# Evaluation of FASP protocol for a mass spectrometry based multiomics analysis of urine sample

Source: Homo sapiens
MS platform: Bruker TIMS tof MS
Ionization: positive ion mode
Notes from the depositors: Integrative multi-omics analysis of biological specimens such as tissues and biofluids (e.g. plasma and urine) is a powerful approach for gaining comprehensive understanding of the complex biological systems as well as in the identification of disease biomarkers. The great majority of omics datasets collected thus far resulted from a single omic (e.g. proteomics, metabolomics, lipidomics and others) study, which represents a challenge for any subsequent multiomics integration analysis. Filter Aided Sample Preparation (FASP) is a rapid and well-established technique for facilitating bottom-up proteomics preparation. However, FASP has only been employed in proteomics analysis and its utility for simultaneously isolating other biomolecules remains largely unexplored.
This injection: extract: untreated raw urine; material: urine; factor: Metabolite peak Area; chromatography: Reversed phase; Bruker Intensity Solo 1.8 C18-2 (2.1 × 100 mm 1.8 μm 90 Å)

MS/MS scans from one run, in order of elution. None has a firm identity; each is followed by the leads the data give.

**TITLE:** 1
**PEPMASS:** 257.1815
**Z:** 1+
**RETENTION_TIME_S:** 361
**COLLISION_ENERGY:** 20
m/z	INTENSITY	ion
257.183	100	C13H25N2O3+ precursor
212.181	6
211.178	37	C12H23N2O+ loss of CH2O2
193.070	8
155.118	5	C8H15N2O+
134.084	4
84.079	9	C5H10N+
81.043	6	C4H5N2+
68.049	5	C4H6N+
58.064	35	C3H8N+
57.033	4	C3H5O+
56.049	4	C3H6N+
54.033	7	C3H4N+
45.033	10	C2H5O+
END
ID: Best ion formula, uncertain: C13H25N2O3+. This scan alone may not settle the call.

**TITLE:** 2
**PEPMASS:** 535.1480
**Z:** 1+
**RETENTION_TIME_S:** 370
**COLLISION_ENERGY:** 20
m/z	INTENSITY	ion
341.100	8
340.098	35
198.059	4
197.059	7
196.058	70	C9H10NO4+
165.071	10
164.069	64	C9H10NO2+
159.026	5
134.025	4
122.029	6
121.026	100	C7H5O2+
120.065	4
61.010	4
55.017	4	C3H3O+
END
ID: Best ion formula, uncertain: C24H27N2O12+.

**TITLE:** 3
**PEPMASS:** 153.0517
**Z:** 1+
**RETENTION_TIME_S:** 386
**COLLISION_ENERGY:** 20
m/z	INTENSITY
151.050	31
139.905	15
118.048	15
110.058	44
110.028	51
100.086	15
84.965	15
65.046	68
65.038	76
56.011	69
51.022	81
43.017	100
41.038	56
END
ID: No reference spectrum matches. No formula scored well. Fragments with one fitting formula: 43.017 C2H3O+, 41.038 C3H5+.

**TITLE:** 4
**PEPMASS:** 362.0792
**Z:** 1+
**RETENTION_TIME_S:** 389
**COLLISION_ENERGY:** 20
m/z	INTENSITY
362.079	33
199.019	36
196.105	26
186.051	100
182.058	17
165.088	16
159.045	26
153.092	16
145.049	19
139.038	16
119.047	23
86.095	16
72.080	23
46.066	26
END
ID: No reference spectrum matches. No formula scored well. Mass differences fit C6H8O6 to 186.051. Fragments with one fitting formula: 86.095 C5H12N+, 72.080 C4H10N+, 46.066 C2H8N+. Possible markers: 86.095 (leucine or isoleucine immonium).

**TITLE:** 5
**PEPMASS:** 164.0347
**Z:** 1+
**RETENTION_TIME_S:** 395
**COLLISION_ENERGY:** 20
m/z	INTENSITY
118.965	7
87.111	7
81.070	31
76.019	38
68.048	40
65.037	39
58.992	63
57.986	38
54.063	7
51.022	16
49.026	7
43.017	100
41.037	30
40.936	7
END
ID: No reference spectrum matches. No formula scored well. Fragments with one fitting formula: 43.017 C2H3O+, 41.037 C3H5+.

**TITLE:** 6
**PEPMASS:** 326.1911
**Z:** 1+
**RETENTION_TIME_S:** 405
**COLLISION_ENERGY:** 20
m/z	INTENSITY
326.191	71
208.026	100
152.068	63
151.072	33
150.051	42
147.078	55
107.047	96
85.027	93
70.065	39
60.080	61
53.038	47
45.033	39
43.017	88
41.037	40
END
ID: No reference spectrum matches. No formula scored well. Fragments with one fitting formula: 70.065 C4H8N+, 60.080 C3H10N+, 45.033 C2H5O+, 43.017 C2H3O+, 41.037 C3H5+. Possible markers: 70.065 (proline immonium).

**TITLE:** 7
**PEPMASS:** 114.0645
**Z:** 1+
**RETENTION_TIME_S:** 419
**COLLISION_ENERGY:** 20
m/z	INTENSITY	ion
105.992	11
105.866	11
66.954	11
50.944	11
44.048	100	C2H6N+ loss of C2H2N2O
42.033	51	C2H4N+ loss of C2H4N2O
END
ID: Tentatively Creatinine, CN1CC(=O)NC1=N (C4H7N3O, [M+H]+).
Structure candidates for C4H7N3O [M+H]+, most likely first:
Creatinine, CN1CC(=O)NC1=N 61%
other 39%

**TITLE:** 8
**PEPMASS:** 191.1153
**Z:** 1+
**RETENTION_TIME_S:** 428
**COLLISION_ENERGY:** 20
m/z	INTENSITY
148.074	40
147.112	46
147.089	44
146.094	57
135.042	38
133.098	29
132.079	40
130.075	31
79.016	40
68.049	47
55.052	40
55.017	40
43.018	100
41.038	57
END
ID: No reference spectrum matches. Formula candidates: C11H15N2O+ (score 0.25, explains 58%). Mass differences fit CH3NO to 146.094. Fragments with one fitting formula: 55.017 C3H3O+, 43.018 C2H3O+, 41.038 C3H5+.

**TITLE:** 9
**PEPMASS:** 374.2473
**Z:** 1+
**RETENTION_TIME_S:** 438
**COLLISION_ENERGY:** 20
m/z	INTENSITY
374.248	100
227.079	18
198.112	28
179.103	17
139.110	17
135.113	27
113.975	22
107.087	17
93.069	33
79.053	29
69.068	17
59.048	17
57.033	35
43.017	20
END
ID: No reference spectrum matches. No formula scored well. Fragments with one fitting formula: 69.068 C5H9+, 59.048 C3H7O+, 57.033 C3H5O+, 43.017 C2H3O+.

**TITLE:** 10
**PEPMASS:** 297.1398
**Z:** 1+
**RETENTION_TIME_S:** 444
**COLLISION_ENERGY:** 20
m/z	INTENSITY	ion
256.132	13
255.130	100	C12H19N2O4+ loss of C2H2O
219.109	14
213.120	25	C10H17N2O3+ loss of C4H4O2
192.098	22
150.089	67
122.094	8
84.079	14	C5H10N+
67.053	11	C5H7+
59.051	8	C3H7O+
56.048	12	C3H6N+
55.018	12	C3H3O+
45.033	12	C2H5O+
43.017	30	C2H3O+
END
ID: C14H21N2O5+; most likely C14H20N2O5 as [M+H]+. No structure assigned. Class: Carboxylic acids and derivatives. This scan alone may not settle the call.

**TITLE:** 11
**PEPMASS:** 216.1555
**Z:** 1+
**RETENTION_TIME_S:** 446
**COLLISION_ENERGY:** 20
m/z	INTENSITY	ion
180.134	37
153.059	18
152.145	22
145.041	20
126.090	25	C7H12NO+ loss of C4H10O2
83.082	34
79.052	22	C6H7+
72.080	19	C4H10N+
63.990	25
57.032	17	C3H5O+
55.053	100	C4H7+
43.054	22	C3H7+
43.018	26	C2H3O+
41.040	24	C3H5+
END
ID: Best ion formula, uncertain: C11H22NO3+. The call may need more than this one scan.

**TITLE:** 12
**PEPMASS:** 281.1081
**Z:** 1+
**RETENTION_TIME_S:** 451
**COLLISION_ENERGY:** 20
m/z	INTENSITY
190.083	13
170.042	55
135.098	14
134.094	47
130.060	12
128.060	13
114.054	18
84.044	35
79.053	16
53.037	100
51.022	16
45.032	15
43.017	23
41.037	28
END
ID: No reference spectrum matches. No formula scored well. Fragments with one fitting formula: 45.032 C2H5O+, 43.017 C2H3O+, 41.037 C3H5+.

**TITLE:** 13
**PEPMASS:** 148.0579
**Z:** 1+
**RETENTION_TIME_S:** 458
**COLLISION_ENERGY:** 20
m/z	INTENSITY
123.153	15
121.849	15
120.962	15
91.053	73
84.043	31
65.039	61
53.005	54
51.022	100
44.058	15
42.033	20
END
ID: Composition C5H10NO4+; not identified further. This scan alone may not settle the call.

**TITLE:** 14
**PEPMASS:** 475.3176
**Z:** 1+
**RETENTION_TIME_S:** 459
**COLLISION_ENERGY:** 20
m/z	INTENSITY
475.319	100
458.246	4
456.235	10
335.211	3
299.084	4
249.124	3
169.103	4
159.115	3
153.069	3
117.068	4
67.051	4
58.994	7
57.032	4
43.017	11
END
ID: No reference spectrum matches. No formula scored well. Fragments with one fitting formula: 57.032 C3H5O+, 43.017 C2H3O+.

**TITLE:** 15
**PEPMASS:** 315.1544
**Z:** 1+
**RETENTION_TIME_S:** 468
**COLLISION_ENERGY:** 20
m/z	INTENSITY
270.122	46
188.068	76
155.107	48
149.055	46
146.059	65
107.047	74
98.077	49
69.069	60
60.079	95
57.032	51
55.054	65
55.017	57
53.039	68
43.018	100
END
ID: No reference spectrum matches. Formula candidates: C14H23N2O6+ (score 0.10, explains 91%). Fragments with one fitting formula: 69.069 C5H9+, 60.079 C3H10N+, 57.032 C3H5O+, 55.054 C4H7+, 55.017 C3H3O+, 43.018 C2H3O+.
